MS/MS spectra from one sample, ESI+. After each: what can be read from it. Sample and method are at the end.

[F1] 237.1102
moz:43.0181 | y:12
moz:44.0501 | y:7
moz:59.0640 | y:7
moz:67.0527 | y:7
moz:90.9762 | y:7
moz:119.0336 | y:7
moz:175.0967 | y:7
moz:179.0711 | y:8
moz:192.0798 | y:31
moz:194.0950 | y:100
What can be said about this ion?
By mass alone: 44.0501 C2H6N+, 43.0181 C2H3O+. No formula scored well. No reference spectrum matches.

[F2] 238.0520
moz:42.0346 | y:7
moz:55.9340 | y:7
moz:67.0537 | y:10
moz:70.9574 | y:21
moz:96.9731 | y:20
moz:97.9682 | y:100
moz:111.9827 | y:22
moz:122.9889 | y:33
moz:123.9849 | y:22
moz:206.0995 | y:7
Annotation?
Reads as inorganic or metal-containing ion.

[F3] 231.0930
moz:46.9688 | y:6 | annotation:OP+
moz:84.9594 | y:3
moz:109.0195 | y:2
moz:112.9003 | y:2
moz:125.0159 | y:12
moz:153.0458 | y:54 | annotation:C8H10OP+ loss of C6H6
moz:182.9358 | y:4
moz:231.0928 | y:100 | annotation:C14H16OP+ precursor
Best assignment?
[M+H]+ of C14H15OP; best candidate, uncertain: Ethyldiphenylphosphine oxide, CCP(=O)(c1ccccc1)c1ccccc1. Class: Benzene and substituted derivatives.
Possible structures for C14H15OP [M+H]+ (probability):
  Ethyldiphenylphosphine oxide, CCP(=O)(c1ccccc1)c1ccccc1, p=66%
  CCc1ccccc1[PH](=O)c1ccccc1 (in silico), p=3%
  not listed, p=31%

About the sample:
Species: Homo sapiens
Instrument: 6545 Q-TOF LC/MS
Study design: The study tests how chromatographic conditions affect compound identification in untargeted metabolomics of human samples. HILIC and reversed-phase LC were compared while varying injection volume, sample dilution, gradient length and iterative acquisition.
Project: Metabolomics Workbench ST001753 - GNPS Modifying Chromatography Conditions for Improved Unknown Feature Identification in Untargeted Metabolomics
Tags: GNPS
Repository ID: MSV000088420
